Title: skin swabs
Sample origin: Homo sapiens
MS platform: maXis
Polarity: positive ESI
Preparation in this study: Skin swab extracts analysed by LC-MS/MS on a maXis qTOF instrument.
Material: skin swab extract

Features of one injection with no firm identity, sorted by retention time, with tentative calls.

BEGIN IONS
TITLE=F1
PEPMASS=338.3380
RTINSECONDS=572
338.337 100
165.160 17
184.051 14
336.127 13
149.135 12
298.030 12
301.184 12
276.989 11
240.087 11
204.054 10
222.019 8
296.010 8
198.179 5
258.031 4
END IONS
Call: Ion formula probably C22H44NO+. A better scan would help confirm this. Some main peaks are unassigned, so the spectrum may be mixed.

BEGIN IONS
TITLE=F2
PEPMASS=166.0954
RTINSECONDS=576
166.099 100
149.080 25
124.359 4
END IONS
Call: Ion formula probably C8H12N3O+. A better scan would help confirm this.

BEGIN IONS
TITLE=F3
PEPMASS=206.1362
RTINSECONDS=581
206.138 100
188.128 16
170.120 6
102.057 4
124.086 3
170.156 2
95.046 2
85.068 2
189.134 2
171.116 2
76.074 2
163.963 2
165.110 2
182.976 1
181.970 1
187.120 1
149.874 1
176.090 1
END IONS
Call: The ion is C9H20NO4+. A better scan would help confirm this.

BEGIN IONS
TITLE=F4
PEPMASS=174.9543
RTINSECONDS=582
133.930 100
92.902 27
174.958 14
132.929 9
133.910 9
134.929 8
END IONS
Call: Likely inorganic or metal-containing ion. (p = 0.80)

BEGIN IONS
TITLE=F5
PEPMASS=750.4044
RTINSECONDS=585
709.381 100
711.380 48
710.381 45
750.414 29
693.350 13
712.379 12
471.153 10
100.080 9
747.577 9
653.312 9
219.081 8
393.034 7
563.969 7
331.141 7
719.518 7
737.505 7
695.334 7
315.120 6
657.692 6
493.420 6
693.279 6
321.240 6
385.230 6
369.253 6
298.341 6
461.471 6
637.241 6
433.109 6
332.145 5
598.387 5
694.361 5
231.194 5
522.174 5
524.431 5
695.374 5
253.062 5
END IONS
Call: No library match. Formula candidates: C39H60NO13+, score 0.18.

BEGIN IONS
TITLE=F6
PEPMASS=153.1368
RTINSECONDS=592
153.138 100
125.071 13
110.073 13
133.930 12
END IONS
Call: Ion formula probably C9H17N2+. A better scan would help confirm this.

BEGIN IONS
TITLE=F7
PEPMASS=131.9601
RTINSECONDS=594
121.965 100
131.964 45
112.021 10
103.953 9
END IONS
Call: Likely inorganic or metal-containing ion. A better scan would help confirm this. (p = 0.76)

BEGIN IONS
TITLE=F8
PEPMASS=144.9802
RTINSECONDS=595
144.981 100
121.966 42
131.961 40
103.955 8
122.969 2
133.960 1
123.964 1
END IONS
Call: Likely inorganic or metal-containing ion. (p = 0.80)

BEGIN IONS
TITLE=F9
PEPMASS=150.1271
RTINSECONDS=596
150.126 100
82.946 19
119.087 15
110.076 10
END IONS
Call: Ion formula probably C10H16N+.

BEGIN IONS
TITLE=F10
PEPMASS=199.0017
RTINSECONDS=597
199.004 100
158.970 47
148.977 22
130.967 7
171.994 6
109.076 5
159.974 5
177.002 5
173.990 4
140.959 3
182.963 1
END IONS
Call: Likely inorganic or metal-containing ion. A better scan would help confirm this. (p = 0.67)

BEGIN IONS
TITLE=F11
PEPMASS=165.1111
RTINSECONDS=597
165.112 100 precursor
124.084 10 C4H11N3Na+
124.112 9
125.106 8 C5H14N2Na+
149.089 7
107.069 6
155.982 3
125.079 2
END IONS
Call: Ion C6H14N4Na+, likely [M+Na]+ of C6H14N4; structure open. A better scan would help confirm this. (p = 0.71)

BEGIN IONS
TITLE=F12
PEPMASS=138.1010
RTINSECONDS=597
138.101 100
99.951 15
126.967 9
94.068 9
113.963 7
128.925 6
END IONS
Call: Ion formula probably C7H12N3+. A better scan would help confirm this.

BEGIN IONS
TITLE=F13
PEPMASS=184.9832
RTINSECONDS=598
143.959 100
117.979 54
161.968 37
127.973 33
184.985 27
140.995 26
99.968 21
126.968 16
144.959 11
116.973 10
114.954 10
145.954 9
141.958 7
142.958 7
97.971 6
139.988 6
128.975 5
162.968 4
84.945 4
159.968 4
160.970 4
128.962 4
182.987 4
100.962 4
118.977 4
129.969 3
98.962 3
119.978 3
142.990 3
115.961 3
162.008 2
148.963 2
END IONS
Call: Likely inorganic or metal-containing ion. (p = 0.80)

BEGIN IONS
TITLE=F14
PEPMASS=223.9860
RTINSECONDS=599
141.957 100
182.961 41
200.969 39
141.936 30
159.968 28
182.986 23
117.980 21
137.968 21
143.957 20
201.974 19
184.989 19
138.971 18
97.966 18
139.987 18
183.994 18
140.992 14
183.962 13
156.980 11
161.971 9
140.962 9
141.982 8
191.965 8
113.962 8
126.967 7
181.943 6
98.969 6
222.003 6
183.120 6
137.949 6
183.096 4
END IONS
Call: Likely inorganic or metal-containing ion. A better scan would help confirm this. (p = 0.78)

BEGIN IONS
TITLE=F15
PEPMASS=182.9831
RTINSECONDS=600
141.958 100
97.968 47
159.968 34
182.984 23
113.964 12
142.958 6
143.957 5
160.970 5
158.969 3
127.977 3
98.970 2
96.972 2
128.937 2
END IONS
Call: Likely inorganic or metal-containing ion. (p = 0.80)
